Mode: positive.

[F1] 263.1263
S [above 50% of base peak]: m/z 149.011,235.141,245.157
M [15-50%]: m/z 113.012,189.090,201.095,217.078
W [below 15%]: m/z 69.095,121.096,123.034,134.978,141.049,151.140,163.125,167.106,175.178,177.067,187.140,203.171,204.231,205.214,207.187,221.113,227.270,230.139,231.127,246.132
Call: The ion is C15H19O4+. This scan alone may not settle the call. Much of the strong signal is not assigned to this ion. Elutes at 6.8 min.

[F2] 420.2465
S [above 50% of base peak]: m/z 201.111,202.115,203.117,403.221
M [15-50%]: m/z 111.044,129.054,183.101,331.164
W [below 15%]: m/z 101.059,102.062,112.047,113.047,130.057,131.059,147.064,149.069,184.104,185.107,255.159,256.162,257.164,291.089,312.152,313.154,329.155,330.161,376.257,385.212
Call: Precursor loses NH3 to 403.221. By mass alone: 129.054 C6H9O3+, 111.044 C6H7O2+, 101.059 C5H9O2+. No confident formula. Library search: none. Elutes at 7.2 min.

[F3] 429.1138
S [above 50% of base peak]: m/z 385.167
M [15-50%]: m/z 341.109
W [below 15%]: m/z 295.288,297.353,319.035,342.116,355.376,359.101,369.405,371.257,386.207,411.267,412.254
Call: Tentative composition C22H21O9+. This scan alone may not settle the call. Much of the strong signal is not assigned to this ion. Elutes at 7.4 min.

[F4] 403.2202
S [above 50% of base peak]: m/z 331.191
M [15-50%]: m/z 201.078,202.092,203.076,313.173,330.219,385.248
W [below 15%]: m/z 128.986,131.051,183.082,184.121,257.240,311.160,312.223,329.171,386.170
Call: Tentative composition C22H31N2O5+. Elutes at 7.5 min.
Peak assignments: m/z 201.078 C12H11NO2+• | m/z 330.219 C21H30O3+• | m/z 331.191 C20H27O4+ (C2H4N2O lost)

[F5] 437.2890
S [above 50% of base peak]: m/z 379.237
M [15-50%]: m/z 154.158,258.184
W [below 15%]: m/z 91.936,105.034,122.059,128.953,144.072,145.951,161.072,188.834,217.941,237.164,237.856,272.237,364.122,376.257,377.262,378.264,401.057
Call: By mass alone: 154.158 C10H20N+. Tentative formulas, best first: C26H37N4O2+ 0.10. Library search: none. Elutes at 7.6 min.

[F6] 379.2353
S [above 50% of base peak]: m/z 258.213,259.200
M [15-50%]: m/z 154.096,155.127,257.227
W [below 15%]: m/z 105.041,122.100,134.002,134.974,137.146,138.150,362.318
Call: The ion is C24H31N2O2+. This scan alone may not settle the call. Much of the strong signal is not assigned to this ion. Elutes at 7.7 min.

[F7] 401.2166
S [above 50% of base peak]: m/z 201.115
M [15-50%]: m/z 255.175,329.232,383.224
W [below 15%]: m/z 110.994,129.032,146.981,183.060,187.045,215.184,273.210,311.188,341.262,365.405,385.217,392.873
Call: The ion is C20H33O8+. This scan alone may not settle the call. Elutes at 8.1 min.

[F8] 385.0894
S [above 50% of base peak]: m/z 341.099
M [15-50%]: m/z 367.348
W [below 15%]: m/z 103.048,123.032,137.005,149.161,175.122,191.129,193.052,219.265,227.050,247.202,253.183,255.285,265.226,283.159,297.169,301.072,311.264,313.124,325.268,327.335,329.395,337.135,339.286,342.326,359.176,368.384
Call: Tentative composition C20H17O8+. This scan alone may not settle the call. Elutes at 8.3 min.

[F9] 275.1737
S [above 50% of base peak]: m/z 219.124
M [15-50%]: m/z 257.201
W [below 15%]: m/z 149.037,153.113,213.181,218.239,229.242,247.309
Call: Tentative composition C16H23N2O2+. This scan alone may not settle the call. Elutes at 8.4 min.
Peak assignments: m/z 219.124 C13H17NO2+•

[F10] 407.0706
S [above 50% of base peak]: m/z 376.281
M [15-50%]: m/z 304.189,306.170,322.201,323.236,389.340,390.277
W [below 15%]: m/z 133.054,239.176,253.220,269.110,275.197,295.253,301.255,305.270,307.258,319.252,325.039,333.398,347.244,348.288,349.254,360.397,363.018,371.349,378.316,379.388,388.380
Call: Tentative composition C20H16NaO8+. This ion alone may not settle the call. Much of the strong signal is not assigned to this ion. Elutes at 8.4 min.

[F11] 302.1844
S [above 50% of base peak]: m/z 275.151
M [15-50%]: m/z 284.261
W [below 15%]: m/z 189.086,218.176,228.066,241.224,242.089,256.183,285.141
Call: The ion is C17H24N3O2+. This scan alone may not settle the call. Much of the strong signal is not assigned to this ion. Elutes at 8.5 min.

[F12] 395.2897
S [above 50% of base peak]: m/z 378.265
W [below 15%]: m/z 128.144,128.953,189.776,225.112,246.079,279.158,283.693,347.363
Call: Tentative composition C23H35N6+. This scan alone may not settle the call. Elutes at 8.5 min.
Peak assignments: m/z 225.112 C13H13N4+ (C10H22N2 lost) | m/z 279.158 C17H19N4+ (C6H16N2 lost) | m/z 378.265 C23H32N5+ (NH3 lost)

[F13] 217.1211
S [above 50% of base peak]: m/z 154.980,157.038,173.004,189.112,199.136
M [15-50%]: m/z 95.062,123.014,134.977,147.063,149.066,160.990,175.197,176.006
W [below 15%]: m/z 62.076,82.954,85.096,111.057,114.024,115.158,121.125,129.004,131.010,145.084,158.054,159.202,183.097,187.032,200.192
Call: The ion is C14H17O2+. This scan alone may not settle the call. Much of the strong signal is not assigned to this ion. Elutes at 8.6 min.

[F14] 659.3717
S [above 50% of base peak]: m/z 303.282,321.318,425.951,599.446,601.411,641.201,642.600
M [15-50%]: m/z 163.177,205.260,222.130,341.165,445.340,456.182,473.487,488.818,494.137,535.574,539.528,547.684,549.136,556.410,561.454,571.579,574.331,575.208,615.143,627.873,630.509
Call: The ion is C32H55N2O12+. This ion alone may not settle the call. Elutes at 8.8 min.

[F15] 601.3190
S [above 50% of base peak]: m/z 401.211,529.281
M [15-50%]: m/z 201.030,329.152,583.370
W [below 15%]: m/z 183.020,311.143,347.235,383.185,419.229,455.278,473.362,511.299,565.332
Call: The ion is C30H49O12+. This scan alone may not settle the call. Much of the strong signal is not assigned to this ion. Elutes at 8.8 min.

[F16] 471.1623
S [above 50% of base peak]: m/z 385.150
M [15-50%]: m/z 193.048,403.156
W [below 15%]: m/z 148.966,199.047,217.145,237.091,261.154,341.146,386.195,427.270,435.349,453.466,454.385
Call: Tentative composition C25H27O9+. This ion alone may not settle the call. Elutes at 8.9 min.

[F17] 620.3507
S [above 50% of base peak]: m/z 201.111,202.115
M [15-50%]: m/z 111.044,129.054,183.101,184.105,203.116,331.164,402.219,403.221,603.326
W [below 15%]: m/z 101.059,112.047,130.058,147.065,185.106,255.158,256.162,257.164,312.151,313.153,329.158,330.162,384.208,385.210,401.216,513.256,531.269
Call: Tentative composition C30H52NO12+. What was isolated is the M+2 isotope of that ion. Elutes at 8.9 min.

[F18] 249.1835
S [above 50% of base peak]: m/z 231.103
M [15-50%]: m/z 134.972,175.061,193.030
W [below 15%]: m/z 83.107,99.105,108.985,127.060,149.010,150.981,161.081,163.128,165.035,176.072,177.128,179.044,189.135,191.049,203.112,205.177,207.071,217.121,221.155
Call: The ion is C16H25O2+. This scan alone may not settle the call. Much of the strong signal is not assigned to this ion. Elutes at 8.9 min.

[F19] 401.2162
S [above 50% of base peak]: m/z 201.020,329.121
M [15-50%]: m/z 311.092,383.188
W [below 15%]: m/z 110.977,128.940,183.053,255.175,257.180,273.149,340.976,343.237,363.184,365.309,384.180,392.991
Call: The ion is C20H33O8+. This scan alone may not settle the call. Much of the strong signal is not assigned to this ion. Elutes at 9.3 min.

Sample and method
Organism or sample type: Homo sapiens
Mass spectrometer: LTQ Orbitrap Velos
Sample: material: Calu-3 2B4 cells; treatment: MERS-CoV delta35 mutant infection; method: lipidomics, positive mode; time: 0 hours
Project: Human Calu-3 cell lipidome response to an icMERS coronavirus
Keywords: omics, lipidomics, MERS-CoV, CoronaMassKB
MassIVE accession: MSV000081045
